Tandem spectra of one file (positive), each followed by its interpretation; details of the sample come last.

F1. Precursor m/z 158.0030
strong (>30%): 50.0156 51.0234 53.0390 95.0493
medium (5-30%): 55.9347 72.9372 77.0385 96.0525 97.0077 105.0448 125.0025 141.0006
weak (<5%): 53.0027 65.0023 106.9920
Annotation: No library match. Formula: undetermined. Retention time: 6.9 min.

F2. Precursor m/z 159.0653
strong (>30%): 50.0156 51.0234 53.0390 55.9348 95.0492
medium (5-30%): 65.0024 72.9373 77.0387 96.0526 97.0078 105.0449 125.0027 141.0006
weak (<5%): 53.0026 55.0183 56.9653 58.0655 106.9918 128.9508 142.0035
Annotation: Likely formula C7H10O4 ([M+H]+, ion C7H11O4+). Retention time: 6.9 min.
Fragment ions: 50.0156 C4H2+•; 51.0234 C4H3+; 53.0390 C4H5+; 65.0024 C4HO+ (loss of C3H10O3); 77.0387 C6H5+ (loss of CH6O4); 95.0492 C6H7O+ (loss of CH2O2 + H2O)

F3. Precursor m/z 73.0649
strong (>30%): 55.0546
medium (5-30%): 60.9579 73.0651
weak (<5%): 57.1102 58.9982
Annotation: Likely formula C4H8O ([M+H]+, ion C4H9O+). Likely class: Organooxygen compounds. Retention time: 6.9 min.
Fragment ions: 55.0546 C4H7+ (loss of H2O); 73.0651 precursor
Ranked candidates for C4H8O [M+H]+: 31% 2-methylpropanal, CC(C)C=O; 10% Butanone, CCC(C)=O; 8% 3-Buten-1-ol, C=CCCO; 6% Cyclobutanol, OC1CCC1; 45% other

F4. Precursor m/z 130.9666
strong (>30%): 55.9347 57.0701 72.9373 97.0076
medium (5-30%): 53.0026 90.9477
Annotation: Reads as inorganic or metal-containing ion. Retention time: 6.9 min.

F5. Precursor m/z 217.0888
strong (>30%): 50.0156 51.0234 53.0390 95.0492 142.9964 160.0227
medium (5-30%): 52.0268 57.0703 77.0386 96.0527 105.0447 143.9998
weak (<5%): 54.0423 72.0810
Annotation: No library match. Ranked ion formulas (unconfirmed): C10H17O3S+ 0.14. By mass alone: 95.0492 C6H7O+, 57.0703 C4H9+, 53.0390 C4H5+, 51.0234 C4H3+. Retention time: 6.9 min.

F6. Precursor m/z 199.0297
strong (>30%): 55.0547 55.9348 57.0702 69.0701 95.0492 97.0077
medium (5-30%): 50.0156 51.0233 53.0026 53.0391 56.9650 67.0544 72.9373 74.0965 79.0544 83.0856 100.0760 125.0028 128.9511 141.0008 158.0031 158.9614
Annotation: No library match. Formula: undetermined. Retention time: 6.9 min.

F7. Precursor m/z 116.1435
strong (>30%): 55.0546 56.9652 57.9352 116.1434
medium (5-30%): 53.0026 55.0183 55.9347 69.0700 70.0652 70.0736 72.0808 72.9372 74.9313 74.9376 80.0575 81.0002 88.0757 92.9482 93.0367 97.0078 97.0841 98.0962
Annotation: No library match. Formula: undetermined. By mass alone: 72.0808 C4H10N+. Retention time: 6.9 min.

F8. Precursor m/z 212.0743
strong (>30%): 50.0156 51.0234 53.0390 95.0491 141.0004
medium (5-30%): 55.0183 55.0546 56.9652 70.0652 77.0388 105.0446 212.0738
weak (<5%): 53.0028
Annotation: Best ion formula, uncertain: C10H14NO2S+. Retention time: 6.9 min.
Fragment ions: 50.0156 C4H2+•; 51.0234 C4H3+; 53.0028 C3HO+; 53.0390 C4H5+; 55.0183 C3H3O+; 55.0546 C4H7+; 70.0652 C4H8N+; 77.0388 C6H5+; 95.0491 C6H7O+; 141.0004 C6H5O2S+ (loss of C4H9N); 212.0738 precursor
Ranked candidates for C10H13NO2S [M+H]+: 44% 1-(benzenesulfonyl)pyrrolidine, O=S(=O)(c1ccccc1)N1CCCC1; 56% other

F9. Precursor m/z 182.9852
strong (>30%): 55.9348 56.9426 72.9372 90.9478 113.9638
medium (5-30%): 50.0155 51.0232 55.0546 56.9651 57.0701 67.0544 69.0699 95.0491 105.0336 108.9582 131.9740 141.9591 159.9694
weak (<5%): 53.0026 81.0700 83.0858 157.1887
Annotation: Reads as inorganic or metal-containing ion. Retention time: 6.9 min.

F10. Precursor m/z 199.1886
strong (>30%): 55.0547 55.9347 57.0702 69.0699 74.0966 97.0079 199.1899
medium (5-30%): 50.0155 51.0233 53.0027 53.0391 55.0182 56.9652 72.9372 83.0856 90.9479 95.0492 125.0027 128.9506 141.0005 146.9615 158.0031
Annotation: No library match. Formula: undetermined. By mass alone: 74.0966 C4H12N+. Retention time: 6.9 min.

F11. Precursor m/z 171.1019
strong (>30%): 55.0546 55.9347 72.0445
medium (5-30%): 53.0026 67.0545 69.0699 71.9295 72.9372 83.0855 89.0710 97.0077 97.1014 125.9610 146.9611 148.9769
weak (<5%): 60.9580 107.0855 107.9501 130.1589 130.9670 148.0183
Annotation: Best ion formula, uncertain: C9H15O3+. Some main peaks are unassigned, so the spectrum may be mixed. Retention time: 6.9 min.

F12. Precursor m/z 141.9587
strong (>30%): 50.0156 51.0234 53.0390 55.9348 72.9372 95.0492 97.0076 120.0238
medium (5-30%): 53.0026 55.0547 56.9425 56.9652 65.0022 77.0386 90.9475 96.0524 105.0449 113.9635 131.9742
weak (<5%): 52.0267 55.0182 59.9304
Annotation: Likely iron adduct ion: FeC3H4NO2+. Retention time: 7.0 min.

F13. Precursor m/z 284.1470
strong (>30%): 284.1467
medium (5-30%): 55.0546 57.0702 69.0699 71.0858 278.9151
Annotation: Best ion formula, uncertain: C12H23NNaO5+. Another ion of the same compound would help confirm this. Retention time: 7.0 min.
Fragment ions: 55.0546 C4H7+; 57.0702 C4H9+; 69.0699 C5H9+; 71.0858 C5H11+; 284.1467 precursor

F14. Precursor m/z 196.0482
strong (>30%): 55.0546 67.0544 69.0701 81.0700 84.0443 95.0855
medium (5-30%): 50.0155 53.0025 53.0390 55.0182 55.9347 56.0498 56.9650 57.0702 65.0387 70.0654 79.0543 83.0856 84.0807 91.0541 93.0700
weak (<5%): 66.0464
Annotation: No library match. Formula: undetermined. By mass alone: 91.0541 C7H7+, 84.0443 C4H6NO+, 65.0387 C5H5+, 56.0498 C3H6N+, 55.0182 C3H3O+, 53.0390 C4H5+. Possible markers: 84.0443 (glutamate or glutamine fragment). Retention time: 7.0 min.

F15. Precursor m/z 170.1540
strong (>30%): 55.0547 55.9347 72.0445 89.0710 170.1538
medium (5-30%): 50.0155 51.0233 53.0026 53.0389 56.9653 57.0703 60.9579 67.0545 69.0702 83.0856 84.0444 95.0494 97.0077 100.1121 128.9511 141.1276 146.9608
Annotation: Likely formula C10H19NO ([M+H]+, ion C10H20NO+). Retention time: 7.0 min.
Fragment ions: 50.0155 C4H2+•; 51.0233 C4H3+; 53.0026 C3HO+; 53.0389 C4H5+; 55.0547 C4H7+; 57.0703 C4H9+; 67.0545 C5H7+; 69.0702 C5H9+; 72.0445 C3H6NO+ (loss of C7H14); 83.0856 C6H11+ (loss of C4H9NO); 84.0444 C4H6NO+ (loss of C6H14); 100.1121 C6H14N+ (loss of C4H6O); 141.1276 C9H17O+ (loss of CH3N); 170.1538 precursor

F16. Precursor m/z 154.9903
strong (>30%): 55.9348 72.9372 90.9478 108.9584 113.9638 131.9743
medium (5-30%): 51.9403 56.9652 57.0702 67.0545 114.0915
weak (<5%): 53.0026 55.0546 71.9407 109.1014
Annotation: Reads as inorganic or metal-containing ion. Retention time: 7.0 min.

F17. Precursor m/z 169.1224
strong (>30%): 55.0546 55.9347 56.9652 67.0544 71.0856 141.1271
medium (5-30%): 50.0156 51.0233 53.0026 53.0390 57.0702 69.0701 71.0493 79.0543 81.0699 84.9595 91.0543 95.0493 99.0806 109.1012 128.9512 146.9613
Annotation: Composition C10H17O2+; not identified further. Retention time: 7.0 min.
Fragment ions: 51.0233 C4H3+; 53.0026 C3HO+; 53.0390 C4H5+; 55.0546 C4H7+; 57.0702 C4H9+; 67.0544 C5H7+; 69.0701 C5H9+; 71.0493 C4H7O+ (loss of C6H10O); 71.0856 C5H11+ (loss of C5H6O2); 79.0543 C6H7+ (loss of C4H10O2); 81.0699 C6H9+ (loss of C4H8O2); 91.0543 C7H7+ (loss of C3H10O2); 95.0493 C6H7O+ (loss of C4H10O); 99.0806 C6H11O+ (loss of C4H6O); 109.1012 C8H13+ (loss of C2H4O2); 141.1271 C9H17O+ (loss of CO)

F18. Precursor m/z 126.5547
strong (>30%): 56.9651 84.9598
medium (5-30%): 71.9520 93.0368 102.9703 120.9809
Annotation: Reads as inorganic or metal-containing ion. Retention time: 7.0 min.

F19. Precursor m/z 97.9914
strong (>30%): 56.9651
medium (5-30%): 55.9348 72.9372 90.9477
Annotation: Reads as inorganic or metal-containing ion. Retention time: 7.0 min.

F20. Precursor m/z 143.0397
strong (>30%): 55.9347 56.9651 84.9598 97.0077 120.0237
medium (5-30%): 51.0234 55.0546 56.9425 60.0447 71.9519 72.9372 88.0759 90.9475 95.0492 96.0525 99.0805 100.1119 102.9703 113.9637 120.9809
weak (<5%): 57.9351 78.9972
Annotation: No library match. Formula: undetermined. By mass alone: 95.0492 C6H7O+. Retention time: 7.0 min.

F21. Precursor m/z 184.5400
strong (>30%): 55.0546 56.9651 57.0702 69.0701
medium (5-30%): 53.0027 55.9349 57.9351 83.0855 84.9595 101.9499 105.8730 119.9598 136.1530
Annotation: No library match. Formula: undetermined. Retention time: 7.0 min.

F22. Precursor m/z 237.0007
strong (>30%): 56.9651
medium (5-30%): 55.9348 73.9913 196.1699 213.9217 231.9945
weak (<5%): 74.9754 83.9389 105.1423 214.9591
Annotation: Reads as inorganic or metal-containing ion. Retention time: 7.1 min.

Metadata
Sample origin: Homo sapiens
Mass spectrometer: Q Exactive
Study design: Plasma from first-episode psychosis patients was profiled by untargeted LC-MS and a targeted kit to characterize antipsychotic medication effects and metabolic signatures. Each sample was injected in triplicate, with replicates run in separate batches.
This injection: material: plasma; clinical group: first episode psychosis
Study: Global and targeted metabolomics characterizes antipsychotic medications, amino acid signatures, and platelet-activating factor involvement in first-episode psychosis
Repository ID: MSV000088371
